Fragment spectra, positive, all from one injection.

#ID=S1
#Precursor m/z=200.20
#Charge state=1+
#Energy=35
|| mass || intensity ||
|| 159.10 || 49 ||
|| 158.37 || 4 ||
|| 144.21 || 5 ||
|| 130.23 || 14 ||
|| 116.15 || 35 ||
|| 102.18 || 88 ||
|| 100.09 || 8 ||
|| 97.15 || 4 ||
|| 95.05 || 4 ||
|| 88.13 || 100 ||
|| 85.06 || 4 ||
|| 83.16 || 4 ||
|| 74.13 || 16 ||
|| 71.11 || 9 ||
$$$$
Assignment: Ion formula probably C12H26NO+. The call may need more than this one scan. Retention time: 2665 s.

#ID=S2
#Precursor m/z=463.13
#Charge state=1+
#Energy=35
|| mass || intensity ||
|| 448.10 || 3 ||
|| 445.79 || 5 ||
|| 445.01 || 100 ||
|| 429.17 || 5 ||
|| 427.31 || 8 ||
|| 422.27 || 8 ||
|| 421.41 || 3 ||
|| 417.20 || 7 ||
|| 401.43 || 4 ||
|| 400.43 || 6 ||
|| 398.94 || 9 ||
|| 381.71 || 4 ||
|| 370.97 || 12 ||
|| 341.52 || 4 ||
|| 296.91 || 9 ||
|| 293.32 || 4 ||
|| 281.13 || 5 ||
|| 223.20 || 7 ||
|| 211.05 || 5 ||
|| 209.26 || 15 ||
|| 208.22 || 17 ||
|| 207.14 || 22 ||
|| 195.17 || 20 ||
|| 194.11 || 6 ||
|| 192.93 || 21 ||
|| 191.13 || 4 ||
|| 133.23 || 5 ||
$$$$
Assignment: Ion formula probably C23H22F3N2O3S+. The call may need more than this one scan. Retention time: 2665 s.

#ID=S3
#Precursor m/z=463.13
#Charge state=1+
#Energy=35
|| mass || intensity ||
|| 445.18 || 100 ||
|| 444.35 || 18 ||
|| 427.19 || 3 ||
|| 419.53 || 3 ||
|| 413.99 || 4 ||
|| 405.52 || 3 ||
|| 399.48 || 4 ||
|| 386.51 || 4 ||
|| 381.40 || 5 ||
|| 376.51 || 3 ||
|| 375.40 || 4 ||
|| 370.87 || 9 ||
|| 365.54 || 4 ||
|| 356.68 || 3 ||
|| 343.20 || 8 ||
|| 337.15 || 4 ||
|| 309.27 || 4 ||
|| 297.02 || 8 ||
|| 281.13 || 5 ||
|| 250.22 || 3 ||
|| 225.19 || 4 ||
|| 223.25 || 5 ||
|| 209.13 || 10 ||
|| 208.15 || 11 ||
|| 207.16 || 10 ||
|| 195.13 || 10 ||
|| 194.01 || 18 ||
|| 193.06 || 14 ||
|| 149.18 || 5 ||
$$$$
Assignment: Ion formula probably C23H22F3N2O3S+. The call may need more than this one scan. Retention time: 2675 s.

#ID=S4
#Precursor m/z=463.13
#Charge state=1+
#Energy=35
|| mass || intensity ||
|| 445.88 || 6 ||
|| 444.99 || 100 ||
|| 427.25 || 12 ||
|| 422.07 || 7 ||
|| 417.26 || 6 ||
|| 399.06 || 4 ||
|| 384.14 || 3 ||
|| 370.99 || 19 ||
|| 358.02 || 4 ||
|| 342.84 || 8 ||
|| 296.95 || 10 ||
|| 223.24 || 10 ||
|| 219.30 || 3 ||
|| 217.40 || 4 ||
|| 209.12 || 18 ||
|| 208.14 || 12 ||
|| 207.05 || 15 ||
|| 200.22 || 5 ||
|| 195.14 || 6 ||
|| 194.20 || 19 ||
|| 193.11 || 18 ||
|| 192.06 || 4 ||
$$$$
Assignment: Ion formula probably C23H22F3N2O3S+. The call may need more than this one scan. Retention time: 2686 s.

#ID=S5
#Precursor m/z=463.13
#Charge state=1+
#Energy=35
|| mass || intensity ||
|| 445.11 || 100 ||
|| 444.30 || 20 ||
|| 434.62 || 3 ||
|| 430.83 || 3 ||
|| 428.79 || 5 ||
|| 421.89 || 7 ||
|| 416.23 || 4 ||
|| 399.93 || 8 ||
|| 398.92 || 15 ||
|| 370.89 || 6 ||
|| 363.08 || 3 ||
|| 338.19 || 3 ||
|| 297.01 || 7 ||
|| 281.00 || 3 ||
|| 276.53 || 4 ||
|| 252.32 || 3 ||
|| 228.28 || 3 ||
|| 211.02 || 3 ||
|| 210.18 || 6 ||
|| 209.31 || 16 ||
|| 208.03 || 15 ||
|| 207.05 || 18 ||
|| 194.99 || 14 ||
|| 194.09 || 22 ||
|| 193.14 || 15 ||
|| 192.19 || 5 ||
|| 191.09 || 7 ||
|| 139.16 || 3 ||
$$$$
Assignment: Ion formula probably C23H22F3N2O3S+. The call may need more than this one scan. Retention time: 2693 s.

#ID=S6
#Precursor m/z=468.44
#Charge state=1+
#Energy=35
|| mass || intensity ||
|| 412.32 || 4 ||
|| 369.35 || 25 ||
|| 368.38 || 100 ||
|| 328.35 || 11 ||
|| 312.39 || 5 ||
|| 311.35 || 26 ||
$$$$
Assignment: Ion formula probably C29H58NO3+. The call may need more than this one scan. Retention time: 2695 s.

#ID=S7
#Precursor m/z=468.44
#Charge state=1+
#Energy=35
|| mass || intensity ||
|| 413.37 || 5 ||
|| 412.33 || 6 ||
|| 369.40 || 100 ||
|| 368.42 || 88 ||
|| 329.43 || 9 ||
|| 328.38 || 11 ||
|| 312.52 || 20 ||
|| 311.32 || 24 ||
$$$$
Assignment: Ion formula probably C29H58NO3+. The call may need more than this one scan. Retention time: 2698 s.

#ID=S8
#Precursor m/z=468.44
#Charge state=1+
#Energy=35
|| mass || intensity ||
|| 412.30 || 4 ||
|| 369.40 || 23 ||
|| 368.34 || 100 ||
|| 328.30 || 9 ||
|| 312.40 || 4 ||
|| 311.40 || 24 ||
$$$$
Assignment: Ion formula probably C29H58NO3+. The call may need more than this one scan. Retention time: 2700 s.

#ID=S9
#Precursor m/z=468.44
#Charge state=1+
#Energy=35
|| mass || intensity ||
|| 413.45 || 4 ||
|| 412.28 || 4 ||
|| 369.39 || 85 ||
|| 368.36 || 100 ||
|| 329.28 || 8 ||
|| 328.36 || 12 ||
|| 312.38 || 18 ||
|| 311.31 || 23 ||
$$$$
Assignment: Ion formula probably C29H58NO3+. The call may need more than this one scan. Retention time: 2700 s.

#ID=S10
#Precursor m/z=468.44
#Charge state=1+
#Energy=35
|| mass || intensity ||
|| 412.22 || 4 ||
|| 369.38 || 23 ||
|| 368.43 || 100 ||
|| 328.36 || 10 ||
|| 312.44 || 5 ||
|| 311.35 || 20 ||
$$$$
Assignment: Ion formula probably C29H58NO3+. The call may need more than this one scan. Estimated probability 0.82. Retention time: 2702 s.
Chance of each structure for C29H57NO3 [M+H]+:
CCCCCCCCCCCCCCCCCC(=O)OCCN1C(C)(C)CC(O)CC1(C)C: 0.52
something else: 0.48

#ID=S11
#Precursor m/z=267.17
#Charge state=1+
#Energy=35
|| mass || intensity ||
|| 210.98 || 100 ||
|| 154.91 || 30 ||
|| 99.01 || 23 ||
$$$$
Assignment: Ion formula probably C12H28O4P+. The call may need more than this one scan. Retention time: 2739 s.

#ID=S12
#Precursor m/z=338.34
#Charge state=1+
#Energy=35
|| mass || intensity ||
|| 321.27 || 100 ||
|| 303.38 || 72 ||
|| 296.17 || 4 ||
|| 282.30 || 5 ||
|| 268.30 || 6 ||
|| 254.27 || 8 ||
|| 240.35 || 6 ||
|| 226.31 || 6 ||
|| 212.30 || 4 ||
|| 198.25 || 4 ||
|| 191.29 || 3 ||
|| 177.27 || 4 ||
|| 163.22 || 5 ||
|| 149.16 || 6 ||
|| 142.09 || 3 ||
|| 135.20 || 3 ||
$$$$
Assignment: Ion formula probably C22H44NO+. The call may need more than this one scan. Retention time: 2834 s.

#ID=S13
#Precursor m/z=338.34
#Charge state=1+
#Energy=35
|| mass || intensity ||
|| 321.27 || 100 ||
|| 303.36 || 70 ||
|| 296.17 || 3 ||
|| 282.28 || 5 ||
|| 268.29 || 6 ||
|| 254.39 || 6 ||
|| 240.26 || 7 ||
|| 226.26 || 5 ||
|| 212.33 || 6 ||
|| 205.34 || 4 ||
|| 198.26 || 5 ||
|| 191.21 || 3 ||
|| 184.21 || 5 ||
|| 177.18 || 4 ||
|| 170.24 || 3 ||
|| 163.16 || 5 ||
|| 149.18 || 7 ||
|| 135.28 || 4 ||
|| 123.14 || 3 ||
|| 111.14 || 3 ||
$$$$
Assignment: Ion formula probably C22H44NO+. The call may need more than this one scan. Retention time: 2836 s.

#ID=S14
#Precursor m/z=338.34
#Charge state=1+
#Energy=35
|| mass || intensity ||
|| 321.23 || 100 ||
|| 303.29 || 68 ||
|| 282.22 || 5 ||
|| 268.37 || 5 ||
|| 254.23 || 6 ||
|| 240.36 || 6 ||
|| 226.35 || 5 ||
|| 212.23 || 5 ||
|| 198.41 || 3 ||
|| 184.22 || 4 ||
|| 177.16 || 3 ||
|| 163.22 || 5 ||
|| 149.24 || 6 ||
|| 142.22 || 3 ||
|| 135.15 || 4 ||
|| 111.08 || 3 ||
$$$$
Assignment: Ion formula probably C22H44NO+. The call may need more than this one scan. Retention time: 2839 s.

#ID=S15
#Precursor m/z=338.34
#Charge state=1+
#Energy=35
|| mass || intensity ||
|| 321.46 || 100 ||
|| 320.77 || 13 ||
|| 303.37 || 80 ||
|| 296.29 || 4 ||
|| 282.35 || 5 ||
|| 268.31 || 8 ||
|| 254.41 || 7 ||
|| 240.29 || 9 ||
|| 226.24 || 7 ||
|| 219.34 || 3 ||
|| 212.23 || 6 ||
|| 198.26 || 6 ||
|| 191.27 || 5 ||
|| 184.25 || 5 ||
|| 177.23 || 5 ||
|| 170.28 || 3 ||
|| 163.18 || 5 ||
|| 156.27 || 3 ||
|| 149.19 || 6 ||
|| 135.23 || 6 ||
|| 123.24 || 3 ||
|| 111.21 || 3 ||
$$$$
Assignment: Ion formula probably C22H44NO+. A better scan would help confirm this. Retention time: 2842 s.

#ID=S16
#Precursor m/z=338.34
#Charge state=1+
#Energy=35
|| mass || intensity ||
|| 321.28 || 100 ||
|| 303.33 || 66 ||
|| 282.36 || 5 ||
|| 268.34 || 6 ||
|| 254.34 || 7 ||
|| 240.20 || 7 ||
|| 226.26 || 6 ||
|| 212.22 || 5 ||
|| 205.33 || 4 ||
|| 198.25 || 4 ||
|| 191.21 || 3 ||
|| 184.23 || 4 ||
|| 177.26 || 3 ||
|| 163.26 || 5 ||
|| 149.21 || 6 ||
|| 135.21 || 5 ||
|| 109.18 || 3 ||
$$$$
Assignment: Ion formula probably C22H44NO+. A better scan would help confirm this. Retention time: 2844 s.

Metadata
Listed for the study as a whole: Physcomitrium patens, blank sample
MS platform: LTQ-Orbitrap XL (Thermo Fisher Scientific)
This injection: strain: Gransden; tissue: gametophore; organism: Physcomitrium patens; treatment: 14C treatment
Title: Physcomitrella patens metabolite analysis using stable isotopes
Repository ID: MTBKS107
